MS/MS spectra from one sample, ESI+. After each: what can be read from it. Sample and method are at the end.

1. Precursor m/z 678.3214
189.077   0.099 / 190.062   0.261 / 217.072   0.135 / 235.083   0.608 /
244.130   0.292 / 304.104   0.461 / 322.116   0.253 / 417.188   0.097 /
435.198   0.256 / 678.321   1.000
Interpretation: Tentative composition C29H44N9O10+. Retention time: 89 s.
Peaks: 189.077 = C9H9N4O+; 217.072 = C10H9N4O2+; 235.083 = C10H11N4O3+; 678.321 = C29H44N9O10+ (precursor)

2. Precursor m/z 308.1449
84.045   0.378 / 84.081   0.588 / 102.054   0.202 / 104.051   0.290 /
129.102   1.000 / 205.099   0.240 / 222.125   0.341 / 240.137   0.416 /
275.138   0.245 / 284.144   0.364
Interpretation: Small ions: 129.102 C6H13N2O+, 102.054 C4H8NO2+, 84.081 C5H10N+, 84.045 C4H6NO+. Often a marker: 84.081 (lysine or pipecolate immonium), 84.045 (glutamate or glutamine fragment); isomers are possible. No formula scored well. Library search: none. Retention time: 90 s.

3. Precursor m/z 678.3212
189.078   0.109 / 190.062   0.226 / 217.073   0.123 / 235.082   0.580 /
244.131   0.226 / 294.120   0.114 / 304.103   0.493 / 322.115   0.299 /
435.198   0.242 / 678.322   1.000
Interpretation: Tentative composition C29H44N9O10+. Retention time: 90 s.
Peaks: 189.078 = C11H11NO2+•; 190.062 = C9H8N3O2+; 235.082 = C10H11N4O3+; 678.322 = C29H44N9O10+ (precursor)

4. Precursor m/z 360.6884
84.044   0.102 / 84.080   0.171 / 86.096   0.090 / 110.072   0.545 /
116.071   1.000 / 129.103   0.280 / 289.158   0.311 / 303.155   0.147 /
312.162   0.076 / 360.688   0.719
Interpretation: Small ions: 129.103 C6H13N2O+, 116.071 C5H10NO2+, 86.096 C5H12N+, 84.080 C5H10N+. Often a marker: 84.080 (lysine or pipecolate immonium); isomers are possible. No formula scored well. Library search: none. Retention time: 91 s.

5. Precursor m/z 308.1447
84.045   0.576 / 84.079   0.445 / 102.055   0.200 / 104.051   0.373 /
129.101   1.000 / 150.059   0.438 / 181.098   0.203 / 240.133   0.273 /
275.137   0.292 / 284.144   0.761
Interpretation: Small ions: 102.055 C4H8NO2+, 84.079 C5H10N+, 84.045 C4H6NO+. Often a marker: 84.079 (lysine or pipecolate immonium), 84.045 (glutamate or glutamine fragment); isomers are possible. No formula scored well. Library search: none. Retention time: 91 s.

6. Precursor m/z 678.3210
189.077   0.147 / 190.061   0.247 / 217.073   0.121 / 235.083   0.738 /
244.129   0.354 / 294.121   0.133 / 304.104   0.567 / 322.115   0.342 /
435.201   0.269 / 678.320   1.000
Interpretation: Tentative composition C29H44N9O10+. Retention time: 91 s.
Peaks: 189.077 = C9H9N4O+; 190.061 = C9H8N3O2+; 678.320 = C29H44N9O10+ (precursor)

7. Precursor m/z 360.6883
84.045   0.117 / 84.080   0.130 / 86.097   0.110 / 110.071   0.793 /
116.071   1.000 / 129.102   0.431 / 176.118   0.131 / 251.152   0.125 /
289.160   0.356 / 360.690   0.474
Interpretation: Small ions: 129.102 C6H13N2O+, 116.071 C5H10NO2+, 86.097 C5H12N+, 84.080 C5H10N+, 84.045 C4H6NO+. No formula scored well. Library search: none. Retention time: 92 s.

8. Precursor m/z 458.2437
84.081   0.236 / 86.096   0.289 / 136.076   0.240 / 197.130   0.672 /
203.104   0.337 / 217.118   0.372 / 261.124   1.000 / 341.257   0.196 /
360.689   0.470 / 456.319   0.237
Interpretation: Tentative composition C24H33N4O5+. What was isolated is the M+1 isotope of that ion. Retention time: 92 s.

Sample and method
Source given for the study: Homo sapiens
Acquired on: maXis
Setting: aerobic
Strain: Lactobacillus iners Lactin V 11 (V1)-d
Material: culture supernatant
Medium: tryptic soy broth
Extract: SPE, 100% methanol elution
Method: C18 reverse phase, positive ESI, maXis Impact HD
Project: HMP cultures full set
Keywords: bacteria, cultures, gut
